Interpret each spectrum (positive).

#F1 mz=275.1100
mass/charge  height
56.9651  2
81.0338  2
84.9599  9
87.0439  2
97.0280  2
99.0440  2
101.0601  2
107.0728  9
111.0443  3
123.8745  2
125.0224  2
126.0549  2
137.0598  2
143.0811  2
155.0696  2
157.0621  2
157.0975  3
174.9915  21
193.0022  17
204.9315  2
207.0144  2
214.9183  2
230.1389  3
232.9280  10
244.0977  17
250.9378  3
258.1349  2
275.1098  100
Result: Ion formula C10H20NaO7+; adduct and structure open. This scan alone may not settle the call. Elutes at 0.4 min.

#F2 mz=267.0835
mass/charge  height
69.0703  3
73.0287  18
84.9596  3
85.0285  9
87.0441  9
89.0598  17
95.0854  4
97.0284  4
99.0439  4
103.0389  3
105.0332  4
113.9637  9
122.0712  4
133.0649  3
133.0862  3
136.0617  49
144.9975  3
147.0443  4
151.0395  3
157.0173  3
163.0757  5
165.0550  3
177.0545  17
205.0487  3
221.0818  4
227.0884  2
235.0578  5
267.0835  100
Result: Ion formula probably C11H16NaO6+. Elutes at 0.4 min.
Annotated peaks: 69.0703 = C5H9+; 73.0287 = C3H5O2+; 85.0285 = C4H5O2+; 87.0441 = C4H7O2+; 89.0598 = C4H9O2+; 95.0854 = C7H11+; 97.0284 = C5H5O2+; 99.0439 = C5H7O2+; 103.0389 = C4H7O3+; 105.0332 = C7H5O+; 133.0649 = C9H9O+; 133.0862 = C6H13O3+; 147.0443 = C9H7O2+; 151.0395 = C8H7O3+; 163.0757 = C10H11O2+; 165.0550 = C9H9O3+; 177.0545 = C10H9O3+; 235.0578 = C10H12NaO5+; 267.0835 = C11H16NaO6+ (precursor)

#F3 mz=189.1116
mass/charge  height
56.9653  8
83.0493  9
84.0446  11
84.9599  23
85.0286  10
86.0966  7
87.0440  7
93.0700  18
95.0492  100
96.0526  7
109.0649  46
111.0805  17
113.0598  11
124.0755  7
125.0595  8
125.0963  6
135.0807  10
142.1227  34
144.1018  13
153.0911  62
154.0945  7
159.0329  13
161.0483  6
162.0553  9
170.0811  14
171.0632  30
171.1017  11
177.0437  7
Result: Ion C9H17O4+, likely [M+H]+ of C9H16O4; structure open. Elutes at 0.5 min.
Annotated peaks: 83.0493 = C5H7O+; 85.0286 = C4H5O2+; 87.0440 = C4H7O2+; 93.0700 = C7H9+; 95.0492 = C6H7O+; 109.0649 = C7H9O+; 111.0805 = C7H11O+; 113.0598 = C6H9O2+; 125.0595 = C7H9O2+; 125.0963 = C8H13O+; 135.0807 = C9H11O+; 153.0911 = C9H13O2+; 171.1017 = C9H15O3+

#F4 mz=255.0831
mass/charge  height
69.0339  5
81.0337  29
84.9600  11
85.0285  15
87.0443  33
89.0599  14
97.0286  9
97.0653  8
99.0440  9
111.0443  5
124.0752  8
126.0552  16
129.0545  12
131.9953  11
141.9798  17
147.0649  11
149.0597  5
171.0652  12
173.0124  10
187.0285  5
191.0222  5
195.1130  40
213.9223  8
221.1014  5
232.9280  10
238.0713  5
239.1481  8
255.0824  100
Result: Ion C10H16NaO6+, likely [M+Na]+ of C10H16O6; structure open. This scan alone may not settle the call. Elutes at 0.5 min.
Annotated peaks: 69.0339 = C4H5O+; 81.0337 = C5H5O+; 85.0285 = C4H5O2+; 87.0443 = C4H7O2+; 89.0599 = C4H9O2+; 97.0286 = C5H5O2+; 97.0653 = C6H9O+; 99.0440 = C5H7O2+; 111.0443 = C6H7O2+; 129.0545 = C6H9O3+; 147.0649 = C6H11O4+; 149.0597 = C9H9O2+; 171.0652 = C8H11O4+; 255.0824 = C10H16NaO6+ (precursor)

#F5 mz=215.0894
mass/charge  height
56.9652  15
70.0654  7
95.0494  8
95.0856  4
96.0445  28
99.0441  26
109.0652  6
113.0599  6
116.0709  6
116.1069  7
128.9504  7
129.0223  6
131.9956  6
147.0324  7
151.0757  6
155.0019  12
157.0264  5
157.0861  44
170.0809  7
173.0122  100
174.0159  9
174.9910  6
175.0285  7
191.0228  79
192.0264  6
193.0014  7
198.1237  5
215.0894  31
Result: Ion formula probably C8H16NaO5+. This ion alone may not settle the call. Much of the strong signal is not assigned to this ion. Elutes at 0.5 min.

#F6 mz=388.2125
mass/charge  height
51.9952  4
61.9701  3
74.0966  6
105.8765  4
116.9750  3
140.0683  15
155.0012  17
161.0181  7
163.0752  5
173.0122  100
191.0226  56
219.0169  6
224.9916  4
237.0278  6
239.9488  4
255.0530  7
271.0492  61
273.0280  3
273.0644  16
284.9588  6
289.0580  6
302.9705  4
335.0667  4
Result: Ion formula probably C22H30NO5+. This scan alone may not settle the call. Elutes at 0.5 min.

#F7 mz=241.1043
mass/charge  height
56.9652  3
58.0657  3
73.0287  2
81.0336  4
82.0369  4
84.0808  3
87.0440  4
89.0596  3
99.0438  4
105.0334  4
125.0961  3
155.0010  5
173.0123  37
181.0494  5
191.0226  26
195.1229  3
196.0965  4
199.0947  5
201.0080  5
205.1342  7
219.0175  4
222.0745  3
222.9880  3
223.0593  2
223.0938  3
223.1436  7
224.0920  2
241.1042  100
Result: Ion formula probably C10H18NaO5+. This ion alone may not settle the call. Elutes at 0.5 min.

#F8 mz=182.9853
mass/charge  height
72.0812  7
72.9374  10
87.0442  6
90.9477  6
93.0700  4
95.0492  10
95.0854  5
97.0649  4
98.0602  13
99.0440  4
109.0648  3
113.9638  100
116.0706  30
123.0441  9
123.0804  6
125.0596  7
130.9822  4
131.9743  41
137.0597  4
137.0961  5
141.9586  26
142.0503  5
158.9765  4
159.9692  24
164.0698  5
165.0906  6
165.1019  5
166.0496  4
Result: Probably not a sample metabolite as such: iron adduct ion, FeC5H7N2O2+. This scan alone may not settle the call. Elutes at 0.5 min.

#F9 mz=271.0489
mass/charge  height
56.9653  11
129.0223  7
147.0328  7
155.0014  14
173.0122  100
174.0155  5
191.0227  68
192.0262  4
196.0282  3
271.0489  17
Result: Reads as metal adduct ion. Elutes at 0.5 min.

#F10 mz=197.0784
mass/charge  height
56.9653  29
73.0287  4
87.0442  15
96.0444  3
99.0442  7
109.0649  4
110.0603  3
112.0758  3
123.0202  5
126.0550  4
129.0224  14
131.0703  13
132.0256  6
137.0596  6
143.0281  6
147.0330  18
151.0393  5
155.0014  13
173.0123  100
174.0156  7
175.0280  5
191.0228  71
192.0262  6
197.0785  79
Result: Ion formula probably C8H14NaO4+. This scan alone may not settle the call. Much of the strong signal is not assigned to this ion. Elutes at 0.5 min.

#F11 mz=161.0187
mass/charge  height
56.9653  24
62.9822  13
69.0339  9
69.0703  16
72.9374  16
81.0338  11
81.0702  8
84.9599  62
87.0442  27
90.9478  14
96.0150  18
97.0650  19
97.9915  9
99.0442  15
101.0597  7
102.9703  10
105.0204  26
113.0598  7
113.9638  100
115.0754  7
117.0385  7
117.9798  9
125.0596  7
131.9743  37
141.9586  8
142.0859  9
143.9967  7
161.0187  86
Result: No annotation. Elutes at 0.5 min.

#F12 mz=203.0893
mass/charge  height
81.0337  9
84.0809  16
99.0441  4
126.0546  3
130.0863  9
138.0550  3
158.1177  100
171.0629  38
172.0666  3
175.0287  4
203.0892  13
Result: Mass differences fit CH4O to 171.0629. Low-mass fragments fit 84.0809 C5H10N+. Possible markers: 84.0809 (lysine or pipecolate immonium). Elutes at 0.5 min.

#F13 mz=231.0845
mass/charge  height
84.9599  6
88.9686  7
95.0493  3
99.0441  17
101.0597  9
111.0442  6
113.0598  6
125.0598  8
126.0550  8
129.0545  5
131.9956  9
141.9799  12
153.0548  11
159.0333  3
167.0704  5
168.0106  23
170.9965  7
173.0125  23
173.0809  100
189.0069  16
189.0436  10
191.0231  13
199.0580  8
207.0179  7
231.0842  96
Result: Ion C8H16NaO6+, likely [M+Na]+ of C8H16O6; structure open. This scan alone may not settle the call. Elutes at 0.5 min.
Annotated peaks: 99.0441 = C5H7O2+; 101.0597 = C5H9O2+; 111.0442 = C6H7O2+; 113.0598 = C6H9O2+; 125.0598 = C7H9O2+; 129.0545 = C6H9O3+; 153.0548 = C8H9O3+; 173.0809 = C8H13O4+; 199.0580 = C7H12NaO5+; 231.0842 = C8H16NaO6+ (precursor)

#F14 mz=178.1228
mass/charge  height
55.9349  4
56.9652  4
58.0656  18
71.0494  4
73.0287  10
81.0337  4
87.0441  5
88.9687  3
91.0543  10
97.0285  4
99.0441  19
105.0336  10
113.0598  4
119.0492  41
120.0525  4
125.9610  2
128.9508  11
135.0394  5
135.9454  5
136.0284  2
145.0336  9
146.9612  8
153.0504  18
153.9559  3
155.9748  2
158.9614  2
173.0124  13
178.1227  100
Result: Likely trimethyl(phenacyl)azanium, C[N+](C)(C)CC(=O)c1ccccc1 (C11H16NO, [M]+). Elutes at 0.5 min.

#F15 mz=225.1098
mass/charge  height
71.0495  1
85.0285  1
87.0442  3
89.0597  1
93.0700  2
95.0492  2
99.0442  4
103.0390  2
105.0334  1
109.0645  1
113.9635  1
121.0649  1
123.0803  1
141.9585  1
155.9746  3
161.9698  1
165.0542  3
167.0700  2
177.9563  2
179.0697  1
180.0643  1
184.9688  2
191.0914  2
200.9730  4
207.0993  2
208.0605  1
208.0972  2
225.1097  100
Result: Mass differences fit H2O to 207.0993. Low-mass fragments fit 103.0390 C4H7O3+, 89.0597 C4H9O2+, 87.0442 C4H7O2+, 85.0285 C4H5O2+, 71.0495 C4H7O+. Possible markers: 89.0597 (polyethylene glycol unit). Elutes at 0.5 min.

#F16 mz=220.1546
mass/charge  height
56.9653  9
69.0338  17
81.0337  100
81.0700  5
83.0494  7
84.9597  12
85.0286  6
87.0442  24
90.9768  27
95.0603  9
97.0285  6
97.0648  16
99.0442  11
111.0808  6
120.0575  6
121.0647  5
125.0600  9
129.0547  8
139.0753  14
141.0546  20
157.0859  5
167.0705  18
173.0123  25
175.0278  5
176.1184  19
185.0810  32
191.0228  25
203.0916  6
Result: Ion formula probably C10H22NO4+. Elutes at 0.6 min.
Annotated peaks: 69.0338 = C4H5O+; 81.0337 = C5H5O+; 81.0700 = C6H9+; 83.0494 = C5H7O+; 85.0286 = C4H5O2+; 87.0442 = C4H7O2+; 97.0285 = C5H5O2+; 97.0648 = C6H9O+; 99.0442 = C5H7O2+; 111.0808 = C7H11O+; 121.0647 = C8H9O+; 125.0600 = C7H9O2+; 139.0753 = C8H11O2+; 157.0859 = C8H13O3+

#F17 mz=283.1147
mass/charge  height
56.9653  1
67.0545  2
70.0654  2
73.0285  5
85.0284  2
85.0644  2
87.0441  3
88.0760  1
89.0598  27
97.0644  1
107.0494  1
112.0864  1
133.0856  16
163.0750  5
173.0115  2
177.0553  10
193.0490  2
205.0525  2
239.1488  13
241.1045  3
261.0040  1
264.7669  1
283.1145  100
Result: Ion formula probably C12H20NaO6+. Elutes at 0.6 min.
Annotated peaks: 67.0545 = C5H7+; 73.0285 = C3H5O2+; 85.0284 = C4H5O2+; 85.0644 = C5H9O+; 87.0441 = C4H7O2+; 89.0598 = C4H9O2+; 97.0644 = C6H9O+; 107.0494 = C7H7O+; 133.0856 = C6H13O3+; 163.0750 = C10H11O2+; 177.0553 = C10H9O3+; 241.1045 = C10H18NaO5+; 283.1145 = C12H20NaO6+ (precursor)

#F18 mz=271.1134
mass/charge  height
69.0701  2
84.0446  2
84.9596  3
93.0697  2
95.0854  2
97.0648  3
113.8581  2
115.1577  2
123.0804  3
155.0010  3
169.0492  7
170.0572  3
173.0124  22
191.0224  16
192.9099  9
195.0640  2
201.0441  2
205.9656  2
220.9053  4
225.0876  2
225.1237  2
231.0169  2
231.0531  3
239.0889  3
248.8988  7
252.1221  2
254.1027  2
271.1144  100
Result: Low-mass fragments fit 95.0854 C7H11+, 93.0697 C7H9+, 69.0701 C5H9+. Elutes at 0.6 min.

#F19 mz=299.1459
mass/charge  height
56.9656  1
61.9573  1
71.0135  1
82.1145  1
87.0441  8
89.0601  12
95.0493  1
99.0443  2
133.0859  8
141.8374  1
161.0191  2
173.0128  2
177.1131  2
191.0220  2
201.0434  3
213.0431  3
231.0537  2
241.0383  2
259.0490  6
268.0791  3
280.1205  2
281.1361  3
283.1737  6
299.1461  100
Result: Ion C13H24NaO6+, likely [M+Na]+ of C13H24O6; structure open. This scan alone may not settle the call. Elutes at 0.6 min.
Annotated peaks: 71.0135 = C3H3O2+; 87.0441 = C4H7O2+; 89.0601 = C4H9O2+; 95.0493 = C6H7O+; 99.0443 = C5H7O2+; 133.0859 = C6H13O3+; 177.1131 = C8H17O4+; 281.1361 = C13H22NaO5+; 299.1461 = C13H24NaO6+ (precursor)

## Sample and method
Sample origin: Homo sapiens
MS platform: Q Exactive
Study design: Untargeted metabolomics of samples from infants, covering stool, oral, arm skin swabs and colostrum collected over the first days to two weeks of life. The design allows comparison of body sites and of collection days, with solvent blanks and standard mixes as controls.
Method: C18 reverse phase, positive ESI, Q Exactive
Extract: ethanol-water (9:1)
Time: day 4
Material: arm skin swab
